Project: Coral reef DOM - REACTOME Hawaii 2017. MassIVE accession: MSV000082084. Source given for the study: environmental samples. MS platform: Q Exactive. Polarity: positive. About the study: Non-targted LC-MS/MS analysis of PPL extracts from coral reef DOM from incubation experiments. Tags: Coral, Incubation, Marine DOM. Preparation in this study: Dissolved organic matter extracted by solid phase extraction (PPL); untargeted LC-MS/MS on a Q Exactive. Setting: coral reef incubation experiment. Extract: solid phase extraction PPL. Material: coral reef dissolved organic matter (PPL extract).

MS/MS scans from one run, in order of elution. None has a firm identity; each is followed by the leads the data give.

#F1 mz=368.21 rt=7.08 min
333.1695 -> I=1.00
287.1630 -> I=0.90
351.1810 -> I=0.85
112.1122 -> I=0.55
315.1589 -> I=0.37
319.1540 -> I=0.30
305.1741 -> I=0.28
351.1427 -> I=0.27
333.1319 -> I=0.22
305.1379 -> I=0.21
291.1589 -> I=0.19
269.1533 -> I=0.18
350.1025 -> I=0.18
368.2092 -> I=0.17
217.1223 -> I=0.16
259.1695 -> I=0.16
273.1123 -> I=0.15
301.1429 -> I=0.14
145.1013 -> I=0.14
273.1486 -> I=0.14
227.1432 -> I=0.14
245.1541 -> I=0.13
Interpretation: By mass alone: 145.1013 C11H13+, 112.1122 C7H14N+.

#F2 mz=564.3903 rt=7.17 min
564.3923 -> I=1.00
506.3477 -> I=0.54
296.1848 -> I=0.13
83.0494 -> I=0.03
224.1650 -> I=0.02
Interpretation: No confident match or formula.

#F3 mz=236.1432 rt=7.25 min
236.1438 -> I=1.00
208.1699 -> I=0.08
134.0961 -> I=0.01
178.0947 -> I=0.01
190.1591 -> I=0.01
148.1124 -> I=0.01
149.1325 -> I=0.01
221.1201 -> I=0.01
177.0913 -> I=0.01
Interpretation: By mass alone: 148.1124 C10H14N+.

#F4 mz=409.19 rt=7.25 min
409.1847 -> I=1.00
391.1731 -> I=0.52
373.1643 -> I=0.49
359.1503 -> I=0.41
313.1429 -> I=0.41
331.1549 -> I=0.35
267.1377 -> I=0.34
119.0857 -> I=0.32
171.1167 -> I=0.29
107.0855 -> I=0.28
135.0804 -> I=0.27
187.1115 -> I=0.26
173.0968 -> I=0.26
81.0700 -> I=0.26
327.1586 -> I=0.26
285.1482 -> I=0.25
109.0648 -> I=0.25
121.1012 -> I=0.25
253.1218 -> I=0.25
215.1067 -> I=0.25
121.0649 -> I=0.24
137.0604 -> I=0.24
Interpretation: By mass alone: 171.1167 C13H15+, 137.0604 C8H9O2+, 135.0804 C9H11O+, 121.1012 C9H13+, 121.0649 C8H9O+, 119.0857 C9H11+, 109.0648 C7H9O+, 107.0855 C8H11+, 81.0700 C6H9+.

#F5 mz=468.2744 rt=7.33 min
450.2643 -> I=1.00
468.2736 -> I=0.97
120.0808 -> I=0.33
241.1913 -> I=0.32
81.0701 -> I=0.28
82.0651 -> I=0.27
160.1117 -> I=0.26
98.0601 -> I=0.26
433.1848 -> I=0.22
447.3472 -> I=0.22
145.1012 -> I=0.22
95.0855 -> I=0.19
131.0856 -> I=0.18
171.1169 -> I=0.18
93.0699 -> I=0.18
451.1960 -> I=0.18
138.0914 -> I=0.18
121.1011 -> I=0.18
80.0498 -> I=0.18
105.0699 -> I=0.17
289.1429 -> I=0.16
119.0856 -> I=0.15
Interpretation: By mass alone: 171.1169 C13H15+, 160.1117 C11H14N+, 145.1012 C11H13+, 138.0914 C8H12NO+, 131.0856 C10H11+, 121.1011 C9H13+, 120.0808 C8H10N+, 119.0856 C9H11+, 105.0699 C8H9+, 98.0601 C5H8NO+, 95.0855 C7H11+, 93.0699 C7H9+, 82.0651 C5H8N+, 81.0701 C6H9+, 80.0498 C5H6N+.

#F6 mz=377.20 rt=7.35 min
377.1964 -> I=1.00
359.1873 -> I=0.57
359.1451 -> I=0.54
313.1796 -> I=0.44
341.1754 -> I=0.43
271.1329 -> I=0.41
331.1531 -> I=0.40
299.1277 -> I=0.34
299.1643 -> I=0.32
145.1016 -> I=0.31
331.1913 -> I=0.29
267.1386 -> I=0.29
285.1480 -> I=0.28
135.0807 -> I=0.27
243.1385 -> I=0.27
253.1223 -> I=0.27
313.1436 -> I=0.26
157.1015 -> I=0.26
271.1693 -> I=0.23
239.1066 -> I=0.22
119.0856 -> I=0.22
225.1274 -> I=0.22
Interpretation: Probably not a sample metabolite as such: calcium adduct ion, CaC17H36NO3Cl+. Confidence 0.52.

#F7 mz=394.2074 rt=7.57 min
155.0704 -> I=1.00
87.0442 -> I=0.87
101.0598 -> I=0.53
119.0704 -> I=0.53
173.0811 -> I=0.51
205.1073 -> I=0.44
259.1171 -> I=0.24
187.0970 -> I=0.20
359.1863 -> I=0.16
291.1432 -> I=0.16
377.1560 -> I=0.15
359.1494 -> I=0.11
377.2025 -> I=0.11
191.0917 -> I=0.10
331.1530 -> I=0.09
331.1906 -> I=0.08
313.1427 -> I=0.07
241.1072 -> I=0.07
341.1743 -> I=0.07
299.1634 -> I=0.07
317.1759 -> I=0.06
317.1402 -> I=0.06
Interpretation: By mass alone: 155.0704 C8H11O3+, 119.0704 C5H11O3+, 101.0598 C5H9O2+, 87.0442 C4H7O2+.

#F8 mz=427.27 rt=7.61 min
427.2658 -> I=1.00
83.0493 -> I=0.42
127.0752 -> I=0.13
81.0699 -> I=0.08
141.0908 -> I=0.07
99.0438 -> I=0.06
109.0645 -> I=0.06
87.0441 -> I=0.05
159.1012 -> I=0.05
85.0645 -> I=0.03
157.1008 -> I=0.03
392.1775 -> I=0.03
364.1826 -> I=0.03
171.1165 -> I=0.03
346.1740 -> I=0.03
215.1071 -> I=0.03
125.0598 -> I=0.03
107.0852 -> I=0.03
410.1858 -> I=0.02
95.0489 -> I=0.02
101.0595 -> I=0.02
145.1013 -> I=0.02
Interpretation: By mass alone: 171.1165 C13H15+, 157.1008 C12H13+, 145.1013 C11H13+, 127.0752 C7H11O2+, 125.0598 C7H9O2+, 107.0852 C8H11+, 87.0441 C4H7O2+, 83.0493 C5H7O+, 81.0699 C6H9+.

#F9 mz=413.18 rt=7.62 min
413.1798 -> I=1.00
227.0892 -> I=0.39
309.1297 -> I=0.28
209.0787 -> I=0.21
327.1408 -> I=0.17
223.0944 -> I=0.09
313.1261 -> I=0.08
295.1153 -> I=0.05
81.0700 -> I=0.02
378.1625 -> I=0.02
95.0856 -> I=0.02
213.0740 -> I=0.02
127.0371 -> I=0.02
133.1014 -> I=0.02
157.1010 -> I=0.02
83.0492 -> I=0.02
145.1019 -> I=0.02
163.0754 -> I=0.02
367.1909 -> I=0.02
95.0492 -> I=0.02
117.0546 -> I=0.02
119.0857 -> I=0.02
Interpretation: By mass alone: 157.1010 C12H13+, 145.1019 C11H13+, 133.1014 C10H13+, 95.0856 C7H11+, 83.0492 C5H7O+, 81.0700 C6H9+.

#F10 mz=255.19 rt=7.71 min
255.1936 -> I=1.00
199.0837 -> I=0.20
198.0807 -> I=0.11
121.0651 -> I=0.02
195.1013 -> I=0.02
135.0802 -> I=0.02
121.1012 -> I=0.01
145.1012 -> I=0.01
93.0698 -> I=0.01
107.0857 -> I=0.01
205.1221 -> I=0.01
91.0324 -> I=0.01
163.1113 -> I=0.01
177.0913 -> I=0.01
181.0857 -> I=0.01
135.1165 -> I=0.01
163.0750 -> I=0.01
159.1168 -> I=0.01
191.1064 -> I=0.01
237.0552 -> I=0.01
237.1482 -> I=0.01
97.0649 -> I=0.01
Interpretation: By mass alone: 135.1165 C10H15+, 121.1012 C9H13+, 107.0857 C8H11+, 93.0698 C7H9+.

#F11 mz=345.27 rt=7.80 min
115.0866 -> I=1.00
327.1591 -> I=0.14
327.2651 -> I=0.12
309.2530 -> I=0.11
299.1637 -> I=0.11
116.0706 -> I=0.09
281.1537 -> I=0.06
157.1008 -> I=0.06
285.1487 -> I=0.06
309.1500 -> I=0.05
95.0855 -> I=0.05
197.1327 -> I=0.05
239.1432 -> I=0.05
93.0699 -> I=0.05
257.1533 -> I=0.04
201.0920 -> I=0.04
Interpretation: By mass alone: 116.0706 C5H10NO2+, 115.0866 C5H11N2O+, 95.0855 C7H11+.

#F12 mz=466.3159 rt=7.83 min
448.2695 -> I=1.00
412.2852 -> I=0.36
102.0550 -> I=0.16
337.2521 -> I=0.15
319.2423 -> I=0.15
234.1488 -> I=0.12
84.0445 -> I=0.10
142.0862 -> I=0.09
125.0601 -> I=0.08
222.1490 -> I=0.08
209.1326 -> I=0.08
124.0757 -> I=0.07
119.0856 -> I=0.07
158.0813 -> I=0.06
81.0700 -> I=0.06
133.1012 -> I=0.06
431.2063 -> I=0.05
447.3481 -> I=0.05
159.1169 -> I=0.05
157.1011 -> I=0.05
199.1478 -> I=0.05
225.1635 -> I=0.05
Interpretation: By mass alone: 159.1169 C12H15+, 158.0813 C7H12NO3+, 142.0862 C7H12NO2+, 133.1012 C10H13+, 125.0601 C7H9O2+, 124.0757 C7H10NO+, 119.0856 C9H11+, 102.0550 C4H8NO2+, 84.0445 C4H6NO+, 81.0700 C6H9+.

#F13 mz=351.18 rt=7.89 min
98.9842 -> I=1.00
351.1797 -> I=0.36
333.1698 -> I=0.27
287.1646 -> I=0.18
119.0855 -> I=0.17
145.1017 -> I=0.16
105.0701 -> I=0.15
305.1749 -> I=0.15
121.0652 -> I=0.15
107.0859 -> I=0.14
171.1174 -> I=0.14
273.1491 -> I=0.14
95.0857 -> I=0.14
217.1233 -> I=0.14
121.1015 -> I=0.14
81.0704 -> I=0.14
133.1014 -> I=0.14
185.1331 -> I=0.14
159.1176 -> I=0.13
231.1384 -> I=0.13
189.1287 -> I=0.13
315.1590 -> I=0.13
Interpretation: By mass alone: 171.1174 C13H15+, 159.1176 C12H15+, 145.1017 C11H13+, 133.1014 C10H13+, 121.1015 C9H13+, 121.0652 C8H9O+, 119.0855 C9H11+, 107.0859 C8H11+, 105.0701 C8H9+, 95.0857 C7H11+, 81.0704 C6H9+.

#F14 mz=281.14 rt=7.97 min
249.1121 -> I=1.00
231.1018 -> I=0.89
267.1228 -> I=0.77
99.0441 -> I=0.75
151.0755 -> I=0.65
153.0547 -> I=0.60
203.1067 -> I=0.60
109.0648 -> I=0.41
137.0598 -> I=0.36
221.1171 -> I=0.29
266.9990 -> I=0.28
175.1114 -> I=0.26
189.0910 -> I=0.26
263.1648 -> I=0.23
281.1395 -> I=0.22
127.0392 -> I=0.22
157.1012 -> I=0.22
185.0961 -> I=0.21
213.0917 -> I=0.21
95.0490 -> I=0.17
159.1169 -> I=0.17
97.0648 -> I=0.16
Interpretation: By mass alone: 159.1169 C12H15+, 157.1012 C12H13+, 153.0547 C8H9O3+, 127.0392 C6H7O3+, 109.0648 C7H9O+, 99.0441 C5H7O2+, 97.0648 C6H9O+, 95.0490 C6H7O+.

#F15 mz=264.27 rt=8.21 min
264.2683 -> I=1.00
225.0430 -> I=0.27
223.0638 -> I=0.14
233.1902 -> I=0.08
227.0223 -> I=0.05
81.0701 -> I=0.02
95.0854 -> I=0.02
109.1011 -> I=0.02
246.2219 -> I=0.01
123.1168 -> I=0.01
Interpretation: Likely siloxane background ion. Confidence 0.95.
